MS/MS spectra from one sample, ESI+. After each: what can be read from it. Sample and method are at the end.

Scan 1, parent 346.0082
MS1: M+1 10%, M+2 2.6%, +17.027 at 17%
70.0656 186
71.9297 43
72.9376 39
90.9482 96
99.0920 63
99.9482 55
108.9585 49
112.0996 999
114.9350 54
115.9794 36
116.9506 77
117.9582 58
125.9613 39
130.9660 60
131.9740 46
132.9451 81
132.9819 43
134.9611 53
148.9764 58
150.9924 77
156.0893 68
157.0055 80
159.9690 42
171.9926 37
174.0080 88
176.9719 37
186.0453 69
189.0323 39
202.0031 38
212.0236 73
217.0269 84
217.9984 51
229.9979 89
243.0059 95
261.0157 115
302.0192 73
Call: Reads as iron adduct ion (FeC10H14N2O8+). Estimated probability 0.84. Elutes at 492 s. Collision energy 35.

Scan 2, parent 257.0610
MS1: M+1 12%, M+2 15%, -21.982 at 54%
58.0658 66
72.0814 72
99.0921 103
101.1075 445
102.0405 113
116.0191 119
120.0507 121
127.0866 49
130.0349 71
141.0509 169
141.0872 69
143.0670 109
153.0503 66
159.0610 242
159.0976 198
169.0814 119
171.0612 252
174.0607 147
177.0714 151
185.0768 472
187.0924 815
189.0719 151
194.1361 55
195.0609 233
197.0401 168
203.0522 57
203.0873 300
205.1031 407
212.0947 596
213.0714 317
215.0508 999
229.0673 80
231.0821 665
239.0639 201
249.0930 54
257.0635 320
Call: Losses from the precursor: C2H2O to 215.0508, CO2 to 213.0714, C2H4O2 to 197.0401, C3H2O3 to 171.0612. Low-mass fragments fit 99.0921 C5H11N2+, 72.0814 C4H10N+, 58.0658 C3H8N+. No formula scored well. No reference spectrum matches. Elutes at 508 s. Collision energy 35.

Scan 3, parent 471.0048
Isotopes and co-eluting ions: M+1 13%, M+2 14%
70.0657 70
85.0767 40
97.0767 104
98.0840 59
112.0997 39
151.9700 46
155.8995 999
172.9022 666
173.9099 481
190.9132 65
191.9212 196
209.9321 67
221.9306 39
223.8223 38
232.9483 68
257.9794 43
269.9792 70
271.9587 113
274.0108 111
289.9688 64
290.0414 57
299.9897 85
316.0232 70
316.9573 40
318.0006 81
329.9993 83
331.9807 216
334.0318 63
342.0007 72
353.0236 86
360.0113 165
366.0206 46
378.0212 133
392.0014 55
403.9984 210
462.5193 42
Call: Low-mass fragments fit 97.0767 C5H9N2+, 70.0657 C4H8N+. No formula scored well. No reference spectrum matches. Elutes at 524 s. Collision energy 35.

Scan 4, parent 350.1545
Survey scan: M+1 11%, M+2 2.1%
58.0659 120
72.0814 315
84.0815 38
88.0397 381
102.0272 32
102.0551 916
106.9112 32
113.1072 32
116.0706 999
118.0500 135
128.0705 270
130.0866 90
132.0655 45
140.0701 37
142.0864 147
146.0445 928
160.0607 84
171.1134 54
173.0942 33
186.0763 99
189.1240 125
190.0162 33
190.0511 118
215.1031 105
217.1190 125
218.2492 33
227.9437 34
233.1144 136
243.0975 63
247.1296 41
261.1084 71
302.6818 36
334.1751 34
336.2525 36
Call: Low-mass fragments fit 118.0500 C4H8NO3+, 116.0706 C5H10NO2+, 102.0551 C4H8NO2+, 88.0397 C3H6NO2+, 72.0814 C4H10N+, 58.0659 C3H8N+. No formula scored well. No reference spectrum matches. Elutes at 537 s. Collision energy 35.

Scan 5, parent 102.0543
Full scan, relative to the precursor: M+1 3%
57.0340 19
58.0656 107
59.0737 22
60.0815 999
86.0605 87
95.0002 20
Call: Losses from the precursor: CO2 to 58.0656. Ion formula probably C4H8NO2+. Much of the strong signal is not assigned to this ion. Elutes at 562 s. Collision energy 35.

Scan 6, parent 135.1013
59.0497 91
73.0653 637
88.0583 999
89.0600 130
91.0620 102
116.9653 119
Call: The ion is C6H15O3+. Elutes at 597 s. Collision energy 35.

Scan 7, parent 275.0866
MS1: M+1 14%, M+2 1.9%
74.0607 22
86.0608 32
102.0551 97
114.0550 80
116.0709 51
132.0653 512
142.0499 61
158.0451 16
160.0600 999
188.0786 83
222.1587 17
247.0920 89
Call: Assigned ions: 247.0920 C9H15N2O6+, 160.0600 C6H10NO4+, 132.0653 C5H10NO3+, 102.0551 C4H8NO2+. Ion formula probably C10H15N2O7+. Class: Carboxylic acids and derivatives. Estimated probability 0.84. Elutes at 636 s. Collision energy 35.
Structure candidates, most likely first: EDTA, O=C(O)CN(CCN(CC(=O)O)CC(=O)O)CC(=O)O as [M+H-H2O]+ 0.30; O=C(O)CN(CCN1CC(=O)OC(=O)C1)CC(=O)O as [M+H]+ 0.06; other 0.64

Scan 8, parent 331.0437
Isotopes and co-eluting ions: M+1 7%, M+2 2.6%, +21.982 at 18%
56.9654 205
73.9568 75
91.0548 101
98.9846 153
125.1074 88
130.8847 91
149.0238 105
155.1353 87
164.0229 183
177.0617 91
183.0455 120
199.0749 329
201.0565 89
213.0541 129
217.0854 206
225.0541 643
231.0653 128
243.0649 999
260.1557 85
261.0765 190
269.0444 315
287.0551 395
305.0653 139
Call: Losses from the precursor: CO2 to 287.0551. Low-mass fragments fit 125.1074 C7H13N2+, 91.0548 C7H7+. No formula scored well. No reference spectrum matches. Elutes at 665 s. Collision energy 35.

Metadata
Source: Mus musculus
Acquired on: Thermo Q Exactive Orbitrap
This injection: treatment: 13C-glucose infusion of dam for 3 hours; genotype: wild type dam; material: maternal serum; health: normal pregnancy (euglycemic); time: embryonic day 10
Data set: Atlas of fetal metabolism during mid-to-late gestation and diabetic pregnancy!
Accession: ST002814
